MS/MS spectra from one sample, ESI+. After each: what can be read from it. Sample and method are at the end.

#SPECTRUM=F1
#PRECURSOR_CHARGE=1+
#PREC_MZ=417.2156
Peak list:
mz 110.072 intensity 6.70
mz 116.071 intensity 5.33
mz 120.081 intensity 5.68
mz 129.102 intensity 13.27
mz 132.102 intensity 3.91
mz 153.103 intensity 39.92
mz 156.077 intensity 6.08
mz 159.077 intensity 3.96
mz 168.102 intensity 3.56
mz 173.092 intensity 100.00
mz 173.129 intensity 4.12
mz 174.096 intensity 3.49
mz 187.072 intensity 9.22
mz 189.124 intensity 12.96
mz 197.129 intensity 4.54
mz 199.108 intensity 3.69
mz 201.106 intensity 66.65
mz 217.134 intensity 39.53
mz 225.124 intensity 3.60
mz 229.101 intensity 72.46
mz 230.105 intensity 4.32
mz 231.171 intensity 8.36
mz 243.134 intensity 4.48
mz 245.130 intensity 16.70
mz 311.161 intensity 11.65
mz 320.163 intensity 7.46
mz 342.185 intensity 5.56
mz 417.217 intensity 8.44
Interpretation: Ion C18H33N4O5S+, likely [M+H]+ of C18H32N4O5S; structure open. A better scan would help confirm this. Estimated probability 0.78. Elutes at 2.0 min.

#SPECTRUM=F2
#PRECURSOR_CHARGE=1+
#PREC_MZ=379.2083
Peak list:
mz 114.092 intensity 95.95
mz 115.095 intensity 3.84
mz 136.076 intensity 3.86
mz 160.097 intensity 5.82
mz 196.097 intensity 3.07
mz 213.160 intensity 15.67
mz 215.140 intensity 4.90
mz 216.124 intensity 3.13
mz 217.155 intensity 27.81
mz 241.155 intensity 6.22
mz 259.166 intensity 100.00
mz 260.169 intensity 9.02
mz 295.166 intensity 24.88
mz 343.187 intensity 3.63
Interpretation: Losses from the precursor: C6H10O5 to 217.155. Ion C16H31N2O8+, likely [M+H]+ of C16H30N2O8; structure open. Estimated probability 0.77. Elutes at 2.0 min.

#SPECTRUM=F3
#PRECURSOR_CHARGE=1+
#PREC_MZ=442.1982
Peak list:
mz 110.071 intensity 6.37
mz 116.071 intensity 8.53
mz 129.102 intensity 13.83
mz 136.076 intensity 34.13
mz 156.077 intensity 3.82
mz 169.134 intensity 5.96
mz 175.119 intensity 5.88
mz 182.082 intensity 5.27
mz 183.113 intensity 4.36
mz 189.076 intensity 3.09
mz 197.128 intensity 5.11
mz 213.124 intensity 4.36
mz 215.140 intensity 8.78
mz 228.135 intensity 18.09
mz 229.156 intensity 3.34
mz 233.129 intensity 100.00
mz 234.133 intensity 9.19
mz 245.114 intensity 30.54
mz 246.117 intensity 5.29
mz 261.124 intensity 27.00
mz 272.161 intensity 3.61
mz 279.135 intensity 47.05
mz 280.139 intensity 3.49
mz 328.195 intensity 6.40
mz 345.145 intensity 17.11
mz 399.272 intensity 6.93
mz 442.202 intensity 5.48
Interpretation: Main product ions: 279.135 C14H19N2O4+, 233.129 C13H17N2O2+, 136.076 C8H10NO+. [M+H]+ of C23H27N3O6; a weak lead is Pro-Tyr-Tyr, O=C(O)C(Cc1ccc(O)cc1)NC(=O)C(Cc1ccc(O)cc1)NC(=O)C1CCCN1 or something close to it. Class: Polypeptides. Estimated probability 0.52. Elutes at 2.0 min.
Structure candidates for C23H27N3O6 [M+H]+, most likely first: Pro-Tyr-Tyr, O=C(O)C(Cc1ccc(O)cc1)NC(=O)C(Cc1ccc(O)cc1)NC(=O)C1CCCN1 (0.38); something else (0.62)

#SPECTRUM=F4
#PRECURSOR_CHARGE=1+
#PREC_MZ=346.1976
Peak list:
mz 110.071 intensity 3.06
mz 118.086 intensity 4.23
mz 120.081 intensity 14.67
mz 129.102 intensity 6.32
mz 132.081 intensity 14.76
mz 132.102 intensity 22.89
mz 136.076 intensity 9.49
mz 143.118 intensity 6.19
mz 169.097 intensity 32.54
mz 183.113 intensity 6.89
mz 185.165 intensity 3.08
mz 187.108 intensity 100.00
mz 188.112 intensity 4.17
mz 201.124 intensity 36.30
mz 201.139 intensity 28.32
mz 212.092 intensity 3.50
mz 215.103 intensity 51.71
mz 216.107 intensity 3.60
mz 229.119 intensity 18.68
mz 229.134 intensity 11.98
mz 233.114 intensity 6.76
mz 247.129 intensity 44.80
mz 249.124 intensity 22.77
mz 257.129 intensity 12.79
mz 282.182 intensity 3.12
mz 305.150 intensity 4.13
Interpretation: [M+H]+ of C15H27N3O6; a weak lead is Ile-Asp-Val, CCC(C)C(N)C(=O)NC(CC(=O)O)C(=O)NC(C(=O)O)C(C)C or something close to it. Class: Polypeptides. Estimated probability 0.51. Elutes at 2.0 min.

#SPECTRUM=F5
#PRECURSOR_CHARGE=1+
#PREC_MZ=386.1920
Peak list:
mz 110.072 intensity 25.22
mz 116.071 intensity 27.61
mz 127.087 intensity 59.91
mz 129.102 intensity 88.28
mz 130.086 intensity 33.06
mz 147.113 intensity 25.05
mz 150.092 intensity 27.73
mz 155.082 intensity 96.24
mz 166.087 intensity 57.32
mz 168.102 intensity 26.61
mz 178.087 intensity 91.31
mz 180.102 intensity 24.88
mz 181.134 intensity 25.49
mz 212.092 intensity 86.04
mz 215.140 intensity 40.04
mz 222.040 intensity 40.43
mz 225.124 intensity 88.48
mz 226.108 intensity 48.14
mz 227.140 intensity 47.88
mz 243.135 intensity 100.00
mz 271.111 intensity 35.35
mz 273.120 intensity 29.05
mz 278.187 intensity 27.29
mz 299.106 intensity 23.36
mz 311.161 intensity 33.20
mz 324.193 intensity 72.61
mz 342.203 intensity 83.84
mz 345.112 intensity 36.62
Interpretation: Losses from the precursor: CO2 to 342.203, C2H5NO2 to 311.161. Ion C17H28N3O7+, likely [M+H]+ of C17H27N3O7; structure open. A better scan would help confirm this. Estimated probability 0.81. Elutes at 2.0 min.

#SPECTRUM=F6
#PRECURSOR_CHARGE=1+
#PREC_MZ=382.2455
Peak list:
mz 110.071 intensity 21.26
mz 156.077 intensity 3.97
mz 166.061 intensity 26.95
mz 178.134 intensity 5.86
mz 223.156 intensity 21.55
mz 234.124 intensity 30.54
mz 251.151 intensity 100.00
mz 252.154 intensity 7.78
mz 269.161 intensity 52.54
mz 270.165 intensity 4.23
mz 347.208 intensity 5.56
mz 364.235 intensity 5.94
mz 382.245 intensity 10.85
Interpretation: [M+H]+ of C18H31N5O4; a weak lead is CCC(C)C(N)C(=O)NC(Cc1cnc[nH]1)C(=O)NC(CC(C)C)C(=O)O or something close to it. Class: Polypeptides. Estimated probability 0.52. Elutes at 2.1 min.

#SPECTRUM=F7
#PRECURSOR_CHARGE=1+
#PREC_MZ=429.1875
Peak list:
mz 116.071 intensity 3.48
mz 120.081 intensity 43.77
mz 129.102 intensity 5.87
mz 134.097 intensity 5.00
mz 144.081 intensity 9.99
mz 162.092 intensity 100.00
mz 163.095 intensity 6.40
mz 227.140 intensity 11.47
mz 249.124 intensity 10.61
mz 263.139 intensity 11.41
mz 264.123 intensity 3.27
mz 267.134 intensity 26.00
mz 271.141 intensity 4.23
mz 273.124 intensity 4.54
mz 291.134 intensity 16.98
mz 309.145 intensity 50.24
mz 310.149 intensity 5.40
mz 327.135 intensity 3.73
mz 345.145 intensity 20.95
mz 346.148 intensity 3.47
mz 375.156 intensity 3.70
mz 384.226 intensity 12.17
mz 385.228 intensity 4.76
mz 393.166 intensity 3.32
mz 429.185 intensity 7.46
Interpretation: Losses from the precursor: C6H10O5 to 267.134, C6H12O6 to 249.124. Ion C19H29N2O9+, likely [M+H]+ of C19H28N2O9; structure open. A better scan would help confirm this. Estimated probability 0.84. Elutes at 2.1 min.

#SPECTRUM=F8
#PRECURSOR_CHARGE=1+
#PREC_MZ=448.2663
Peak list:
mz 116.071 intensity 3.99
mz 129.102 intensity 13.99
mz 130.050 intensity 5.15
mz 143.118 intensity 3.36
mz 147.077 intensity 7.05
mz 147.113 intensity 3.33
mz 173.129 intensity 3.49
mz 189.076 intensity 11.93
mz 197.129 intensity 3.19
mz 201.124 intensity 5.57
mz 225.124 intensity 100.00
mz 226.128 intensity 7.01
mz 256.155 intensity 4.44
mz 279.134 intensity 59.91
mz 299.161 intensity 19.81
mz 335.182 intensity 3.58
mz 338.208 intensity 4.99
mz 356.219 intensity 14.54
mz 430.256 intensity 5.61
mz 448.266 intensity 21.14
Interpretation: Ion C20H38N3O8+, likely [M+H]+ of C20H37N3O8; structure open. Estimated probability 0.87. Elutes at 2.1 min.

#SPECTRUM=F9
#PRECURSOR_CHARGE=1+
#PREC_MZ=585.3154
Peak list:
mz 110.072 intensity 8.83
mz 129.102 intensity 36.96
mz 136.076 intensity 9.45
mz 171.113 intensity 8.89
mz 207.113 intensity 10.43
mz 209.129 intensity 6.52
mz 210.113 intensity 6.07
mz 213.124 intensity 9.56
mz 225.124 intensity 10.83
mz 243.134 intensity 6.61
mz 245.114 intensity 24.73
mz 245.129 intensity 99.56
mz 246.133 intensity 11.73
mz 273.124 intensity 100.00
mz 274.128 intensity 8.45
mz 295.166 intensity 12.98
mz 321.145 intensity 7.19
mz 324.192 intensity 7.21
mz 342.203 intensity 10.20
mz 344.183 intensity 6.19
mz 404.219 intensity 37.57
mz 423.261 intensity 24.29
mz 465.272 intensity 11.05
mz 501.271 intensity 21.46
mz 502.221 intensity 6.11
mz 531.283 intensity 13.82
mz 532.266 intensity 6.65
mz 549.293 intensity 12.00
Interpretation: Losses from the precursor: 3 H2O to 531.283. Fragments with one fitting formula: 171.113 C8H15N2O2+, 136.076 C8H10NO+, 110.072 C5H8N3+. Formula candidates: C27H45N4O10+, score 0.12. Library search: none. Elutes at 2.1 min.

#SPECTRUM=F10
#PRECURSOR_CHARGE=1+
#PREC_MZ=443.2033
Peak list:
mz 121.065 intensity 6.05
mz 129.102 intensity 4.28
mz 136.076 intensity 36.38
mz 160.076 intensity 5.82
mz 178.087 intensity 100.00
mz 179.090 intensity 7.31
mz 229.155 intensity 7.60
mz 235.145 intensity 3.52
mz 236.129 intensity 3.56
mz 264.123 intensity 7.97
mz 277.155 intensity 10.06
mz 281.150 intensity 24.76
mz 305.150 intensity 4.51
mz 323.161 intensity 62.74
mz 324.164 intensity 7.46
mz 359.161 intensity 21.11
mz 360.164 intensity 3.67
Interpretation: Losses from the precursor: C6H10O5 to 281.150. Ion C20H31N2O9+, likely [M+H]+ of C20H30N2O9; structure open. Estimated probability 0.88. Elutes at 2.1 min.

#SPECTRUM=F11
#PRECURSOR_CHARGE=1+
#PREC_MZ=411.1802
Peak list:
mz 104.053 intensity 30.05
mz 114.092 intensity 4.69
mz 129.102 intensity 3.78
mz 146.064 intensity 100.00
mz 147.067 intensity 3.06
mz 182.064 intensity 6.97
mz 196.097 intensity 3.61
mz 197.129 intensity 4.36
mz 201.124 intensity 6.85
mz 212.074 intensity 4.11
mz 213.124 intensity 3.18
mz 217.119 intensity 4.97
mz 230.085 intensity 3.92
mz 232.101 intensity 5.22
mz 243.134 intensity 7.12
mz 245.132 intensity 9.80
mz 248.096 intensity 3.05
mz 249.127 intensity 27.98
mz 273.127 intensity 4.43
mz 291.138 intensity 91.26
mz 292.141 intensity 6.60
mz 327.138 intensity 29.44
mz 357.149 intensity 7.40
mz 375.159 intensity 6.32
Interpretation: Losses from the precursor: C6H10O5 to 249.127. Fragment formulas: 327.138 C15H23N2O4S+, 291.138 C12H23N2O4S+, 249.127 C10H21N2O3S+, 245.132 C11H21N2O2S+, 146.064 C6H12NOS+, 104.053 C4H10NS+. Ion C16H31N2O8S+, likely [M+H]+ of C16H30N2O8S; structure open. Estimated probability 0.74. Elutes at 2.1 min.

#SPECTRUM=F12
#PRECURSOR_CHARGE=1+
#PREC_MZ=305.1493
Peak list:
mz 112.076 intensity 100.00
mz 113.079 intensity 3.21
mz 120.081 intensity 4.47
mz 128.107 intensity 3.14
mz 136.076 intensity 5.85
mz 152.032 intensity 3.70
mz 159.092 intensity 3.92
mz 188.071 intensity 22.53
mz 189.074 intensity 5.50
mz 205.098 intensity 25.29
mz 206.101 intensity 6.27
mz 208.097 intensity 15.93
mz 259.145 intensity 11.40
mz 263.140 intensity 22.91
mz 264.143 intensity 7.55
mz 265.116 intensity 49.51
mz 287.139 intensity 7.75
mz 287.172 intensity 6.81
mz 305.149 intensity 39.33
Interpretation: Losses from the precursor: C2H2O to 263.140, CH2O2 to 259.145. Tentative composition C16H21N2O4+. May be an in-source fragment. Estimated probability 0.76. Elutes at 2.1 min.

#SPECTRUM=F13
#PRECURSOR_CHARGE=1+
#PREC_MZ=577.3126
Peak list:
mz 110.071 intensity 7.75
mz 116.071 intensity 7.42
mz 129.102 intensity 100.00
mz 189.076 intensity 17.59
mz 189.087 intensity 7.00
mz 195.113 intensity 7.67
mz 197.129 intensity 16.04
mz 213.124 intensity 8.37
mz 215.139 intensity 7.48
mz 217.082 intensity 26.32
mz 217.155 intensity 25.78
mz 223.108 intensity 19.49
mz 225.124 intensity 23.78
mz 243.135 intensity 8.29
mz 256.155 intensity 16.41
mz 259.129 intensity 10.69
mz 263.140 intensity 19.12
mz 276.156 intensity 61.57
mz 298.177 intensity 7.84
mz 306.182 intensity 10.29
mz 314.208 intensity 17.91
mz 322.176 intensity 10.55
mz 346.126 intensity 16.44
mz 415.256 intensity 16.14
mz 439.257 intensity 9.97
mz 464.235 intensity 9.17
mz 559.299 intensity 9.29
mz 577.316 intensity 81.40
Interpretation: Fragments with one fitting formula: 116.071 C5H10NO2+, 110.071 C5H8N3+. No formula scored well. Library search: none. Elutes at 2.1 min.

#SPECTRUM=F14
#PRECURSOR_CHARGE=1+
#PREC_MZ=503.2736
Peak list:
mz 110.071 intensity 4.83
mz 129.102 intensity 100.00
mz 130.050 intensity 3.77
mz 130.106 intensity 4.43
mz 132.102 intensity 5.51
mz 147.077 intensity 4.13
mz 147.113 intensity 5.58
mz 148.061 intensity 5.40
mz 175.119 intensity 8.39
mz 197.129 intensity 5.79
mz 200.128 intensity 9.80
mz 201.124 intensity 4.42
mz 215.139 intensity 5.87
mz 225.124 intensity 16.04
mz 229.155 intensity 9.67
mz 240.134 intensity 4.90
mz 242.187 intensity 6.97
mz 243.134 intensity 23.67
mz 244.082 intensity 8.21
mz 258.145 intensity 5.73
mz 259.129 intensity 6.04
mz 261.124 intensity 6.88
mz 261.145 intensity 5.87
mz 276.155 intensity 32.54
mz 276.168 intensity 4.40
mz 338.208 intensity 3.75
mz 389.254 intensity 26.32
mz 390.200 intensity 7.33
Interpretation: Fragments with one fitting formula: 148.061 C5H10NO4+, 147.113 C6H15N2O2+, 132.102 C6H14NO2+. No formula scored well. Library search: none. Elutes at 2.1 min.

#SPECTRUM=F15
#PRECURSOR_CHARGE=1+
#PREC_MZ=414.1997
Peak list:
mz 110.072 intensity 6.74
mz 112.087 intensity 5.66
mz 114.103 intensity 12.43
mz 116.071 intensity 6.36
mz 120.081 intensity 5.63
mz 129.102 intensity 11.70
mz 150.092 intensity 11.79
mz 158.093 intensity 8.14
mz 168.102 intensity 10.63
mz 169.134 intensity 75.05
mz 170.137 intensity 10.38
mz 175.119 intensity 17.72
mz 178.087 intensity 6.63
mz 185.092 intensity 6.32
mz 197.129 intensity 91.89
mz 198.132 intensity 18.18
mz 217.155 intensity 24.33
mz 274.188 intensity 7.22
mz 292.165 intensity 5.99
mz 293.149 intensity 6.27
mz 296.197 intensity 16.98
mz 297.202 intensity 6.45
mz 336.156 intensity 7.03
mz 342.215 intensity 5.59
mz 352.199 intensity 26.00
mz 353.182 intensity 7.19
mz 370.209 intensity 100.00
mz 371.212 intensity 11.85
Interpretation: Losses from the precursor: CO2 to 370.209. Ion C20H29N3NaO5+, likely [M+Na]+ of C20H29N3O5; structure open. Another ion of the same compound would help confirm this. Estimated probability 0.78. Elutes at 2.1 min.

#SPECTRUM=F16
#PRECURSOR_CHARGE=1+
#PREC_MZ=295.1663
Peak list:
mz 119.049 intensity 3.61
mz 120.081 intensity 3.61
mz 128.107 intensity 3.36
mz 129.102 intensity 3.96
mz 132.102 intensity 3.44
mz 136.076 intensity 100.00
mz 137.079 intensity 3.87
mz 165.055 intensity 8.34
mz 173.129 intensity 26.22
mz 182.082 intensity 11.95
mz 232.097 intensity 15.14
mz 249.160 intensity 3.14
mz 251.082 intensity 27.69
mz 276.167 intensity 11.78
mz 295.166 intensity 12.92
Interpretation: [M+H]+ of C15H22N2O4; a weak lead is H-Tyr-Leu-OH, CC(C)CC(NC(=O)C(N)Cc1ccc(O)cc1)C(=O)O or something close to it. Class: Carboxylic acids and derivatives. Estimated probability 0.68. Elutes at 2.2 min.

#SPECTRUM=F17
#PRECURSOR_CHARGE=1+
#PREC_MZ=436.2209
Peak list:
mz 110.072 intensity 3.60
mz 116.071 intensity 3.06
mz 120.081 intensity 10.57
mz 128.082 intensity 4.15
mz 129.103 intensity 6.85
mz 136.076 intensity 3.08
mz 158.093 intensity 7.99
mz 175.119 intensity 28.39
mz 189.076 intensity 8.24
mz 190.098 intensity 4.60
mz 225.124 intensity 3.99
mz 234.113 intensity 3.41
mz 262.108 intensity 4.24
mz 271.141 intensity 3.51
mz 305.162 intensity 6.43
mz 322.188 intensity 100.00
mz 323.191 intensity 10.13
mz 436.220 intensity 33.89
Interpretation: Tentative composition C20H30N5O6+. Estimated probability 0.77. Elutes at 2.2 min.

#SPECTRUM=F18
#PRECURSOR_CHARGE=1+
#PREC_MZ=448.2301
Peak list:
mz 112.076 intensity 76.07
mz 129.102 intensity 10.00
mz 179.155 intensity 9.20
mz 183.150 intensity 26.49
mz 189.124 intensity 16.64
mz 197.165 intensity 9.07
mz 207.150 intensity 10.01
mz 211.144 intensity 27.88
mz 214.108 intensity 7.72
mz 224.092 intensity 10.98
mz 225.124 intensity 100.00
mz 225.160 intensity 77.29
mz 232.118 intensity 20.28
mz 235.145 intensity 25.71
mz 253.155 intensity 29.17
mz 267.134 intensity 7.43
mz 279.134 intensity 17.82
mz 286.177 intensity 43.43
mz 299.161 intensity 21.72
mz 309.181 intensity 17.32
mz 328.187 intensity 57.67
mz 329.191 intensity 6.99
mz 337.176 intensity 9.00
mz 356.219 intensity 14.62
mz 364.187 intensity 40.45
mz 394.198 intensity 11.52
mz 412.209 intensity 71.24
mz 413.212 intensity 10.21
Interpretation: Losses from the precursor: 2 H2O to 412.209, 3 H2O to 394.198, C6H10O5 to 286.177. Ion C19H34N3O9+, likely [M+H]+ of C19H33N3O9; structure open. Estimated probability 0.81. Elutes at 2.2 min.

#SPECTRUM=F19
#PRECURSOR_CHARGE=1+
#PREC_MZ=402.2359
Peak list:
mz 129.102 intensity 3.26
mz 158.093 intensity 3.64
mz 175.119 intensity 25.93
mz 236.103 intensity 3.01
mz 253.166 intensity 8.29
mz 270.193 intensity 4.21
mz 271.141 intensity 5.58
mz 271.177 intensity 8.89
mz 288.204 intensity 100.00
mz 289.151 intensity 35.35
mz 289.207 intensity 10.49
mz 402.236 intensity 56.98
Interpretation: Tentative composition C17H32N5O6+. Estimated probability 0.76. Elutes at 2.2 min.

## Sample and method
Organism or sample type: Bacillus sp. BK100
Acquired on: Q Exactive
Method: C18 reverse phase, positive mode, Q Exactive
Extract: methanol-water (1:1)
Strain: Bacillus sp. BK100
Medium: R2A
Material: culture supernatant
Dataset: Populus trees 153 microbial isolates
